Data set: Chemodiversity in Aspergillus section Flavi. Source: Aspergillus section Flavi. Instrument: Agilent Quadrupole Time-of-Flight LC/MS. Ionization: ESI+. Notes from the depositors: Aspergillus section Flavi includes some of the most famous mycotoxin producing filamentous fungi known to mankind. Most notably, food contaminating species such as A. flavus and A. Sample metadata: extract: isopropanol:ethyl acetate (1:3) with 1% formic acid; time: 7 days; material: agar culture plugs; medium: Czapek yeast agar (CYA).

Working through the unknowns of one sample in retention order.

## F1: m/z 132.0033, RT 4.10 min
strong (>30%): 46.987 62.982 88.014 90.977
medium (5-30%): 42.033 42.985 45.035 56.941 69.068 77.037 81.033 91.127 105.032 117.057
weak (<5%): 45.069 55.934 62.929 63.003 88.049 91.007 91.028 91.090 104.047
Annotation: Likely inorganic or metal-containing ion.

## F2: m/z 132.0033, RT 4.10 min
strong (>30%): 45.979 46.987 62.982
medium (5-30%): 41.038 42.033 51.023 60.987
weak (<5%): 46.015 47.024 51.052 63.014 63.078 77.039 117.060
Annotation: Likely inorganic or metal-containing ion.

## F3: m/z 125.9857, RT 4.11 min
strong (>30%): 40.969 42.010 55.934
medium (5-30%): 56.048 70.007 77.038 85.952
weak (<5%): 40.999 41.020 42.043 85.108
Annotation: Likely inorganic or metal-containing ion. This scan alone may not settle the call.

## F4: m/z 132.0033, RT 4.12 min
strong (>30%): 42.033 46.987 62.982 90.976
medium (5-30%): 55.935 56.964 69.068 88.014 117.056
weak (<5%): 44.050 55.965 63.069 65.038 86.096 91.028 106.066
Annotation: Likely inorganic or metal-containing ion.

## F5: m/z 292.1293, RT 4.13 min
strong (>30%): 44.049 [C2H6N+] 65.039 [C5H5+] 120.044 [C7H6NO+] 132.043 [C8H6NO+] 133.052 [C8H7NO+•] 146.061 173.071 [C10H9N2O+]
medium (5-30%): 42.034 [C2H4N+] 43.017 [C2H3O+] 43.028 55.042 56.049 [C3H6N+] 79.055 [C6H7+] 81.994 86.060 [C4H8NO+] 93.033 [C6H5O+] 95.047 96.056 [C4H6N3+] 100.075 [C5H10NO+] 105.034 [C7H5O+] 107.047 118.064 [C8H8N+] 119.050 [C8H7O+] 128.070 [C6H10NO2+] 131.061 134.062 148.038 [C8H6NO2+] 148.073 149.049 188.088 190.074 202.099 [C13H14O2+•]
weak (<5%): 64.943 77.038 [C6H5+] 114.057 158.061
Annotation: Best ion formula, uncertain: C14H18N3O4+.

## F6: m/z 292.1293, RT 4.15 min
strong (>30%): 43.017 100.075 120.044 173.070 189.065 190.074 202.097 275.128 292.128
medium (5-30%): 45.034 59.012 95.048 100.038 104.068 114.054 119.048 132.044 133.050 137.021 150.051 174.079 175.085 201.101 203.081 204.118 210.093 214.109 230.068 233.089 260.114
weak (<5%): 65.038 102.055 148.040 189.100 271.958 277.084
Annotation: Low-mass fragments fit 114.054 C5H8NO2+, 100.038 C4H6NO2+, 45.034 C2H5O+, 43.017 C2H3O+. Formula: undetermined. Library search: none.

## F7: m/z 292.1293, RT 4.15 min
strong (>30%): 43.017 44.048 120.044 [C7H6NO+] 133.053 [C8H7NO+•] 146.060 [C9H8NO+] 173.071 [C10H9N2O+]
medium (5-30%): 42.033 [C2H4N+] 56.048 58.027 65.038 [C5H5+] 72.042 74.037 77.039 [C6H5+] 84.080 [C5H10N+] 86.058 89.037 93.033 [C6H5O+] 105.033 [C7H5O+] 119.048 [C8H7O+] 121.014 121.050 128.049 [C9H6N+] 132.043 [C8H6NO+] 145.051 147.063 148.038 [C8H6NO2+] 161.065 171.054 [C10H7N2O+] 175.073 184.925 190.075 202.098
weak (<5%): 57.070 [C4H9+] 92.049 [C6H6N+] 149.045 161.975
Annotation: Best ion formula, uncertain: C14H18N3O4+.

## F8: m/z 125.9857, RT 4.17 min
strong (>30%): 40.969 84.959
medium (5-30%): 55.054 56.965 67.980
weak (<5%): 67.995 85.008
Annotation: Likely inorganic or metal-containing ion.

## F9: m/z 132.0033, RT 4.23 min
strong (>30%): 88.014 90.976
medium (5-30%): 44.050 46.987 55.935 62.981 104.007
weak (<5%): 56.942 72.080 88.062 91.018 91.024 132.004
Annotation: Probably not a sample metabolite as such: salt cluster ion, C3H4NO2Na2+. This scan alone may not settle the call.

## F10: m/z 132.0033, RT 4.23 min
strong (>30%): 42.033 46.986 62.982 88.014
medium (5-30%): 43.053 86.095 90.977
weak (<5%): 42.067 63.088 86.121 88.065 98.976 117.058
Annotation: Likely inorganic or metal-containing ion.

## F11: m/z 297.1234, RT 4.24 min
strong (>30%): 77.038 [C6H5+] 91.054 [C7H7+] 93.070 [C7H9+] 103.053 [C8H7+] 121.065 [C8H9O+] 160.063 [C9H8N2O+•]
medium (5-30%): 55.018 [C3H3O+] 92.056 97.100 107.048 [C7H7O+] 120.044 [C7H6NO+] 148.063 [C8H8N2O+•] 177.065 [C9H9N2O2+]
weak (<5%): 56.965 65.039 81.069 95.051 109.065 110.071 116.048 [C8H6N+] 120.056 120.855 122.058 122.916 132.045 134.060 137.058 146.057 150.055 160.110 161.070 [C9H9N2O+] 161.169 167.072 174.079 183.069 232.077
Annotation: Likely formula C17H16N2O3 ([M+H]+, ion C17H17N2O3+).

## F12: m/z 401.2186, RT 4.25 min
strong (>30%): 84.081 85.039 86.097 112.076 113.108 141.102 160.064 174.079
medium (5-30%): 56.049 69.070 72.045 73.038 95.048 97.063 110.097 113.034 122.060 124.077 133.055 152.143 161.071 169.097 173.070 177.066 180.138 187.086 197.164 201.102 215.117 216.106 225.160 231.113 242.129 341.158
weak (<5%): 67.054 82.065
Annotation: Low-mass fragments fit 152.143 C10H18N+, 141.102 C7H13N2O+, 122.060 C7H8NO+, 113.108 C6H13N2+, 113.034 C4H5N2O2+, 112.076 C6H10NO+, 110.097 C7H12N+, 86.097 C5H12N+, 85.039 C3H5N2O+, 84.081 C5H10N+, 72.045 C3H6NO+, 69.070 C5H9+, 56.049 C3H6N+. Commonly read as 86.097 (leucine or isoleucine immonium), 84.081 (lysine or pipecolate immonium), though other structures fit. Ranked ion formulas (unconfirmed): C21H29N4O4+ 0.14. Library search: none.

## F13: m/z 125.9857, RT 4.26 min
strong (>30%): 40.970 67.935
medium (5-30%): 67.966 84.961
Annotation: Likely inorganic or metal-containing ion.

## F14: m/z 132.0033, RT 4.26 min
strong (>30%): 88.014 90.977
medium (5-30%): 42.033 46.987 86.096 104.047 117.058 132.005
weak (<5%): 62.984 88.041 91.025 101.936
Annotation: Likely inorganic or metal-containing ion. This scan alone may not settle the call.

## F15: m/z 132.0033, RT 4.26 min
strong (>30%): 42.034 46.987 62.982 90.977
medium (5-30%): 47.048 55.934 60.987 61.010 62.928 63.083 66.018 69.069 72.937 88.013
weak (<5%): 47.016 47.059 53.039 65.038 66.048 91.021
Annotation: Likely inorganic or metal-containing ion.

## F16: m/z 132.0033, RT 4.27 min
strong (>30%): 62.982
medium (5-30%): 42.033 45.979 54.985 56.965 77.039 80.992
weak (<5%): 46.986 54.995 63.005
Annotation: Likely inorganic or metal-containing ion.
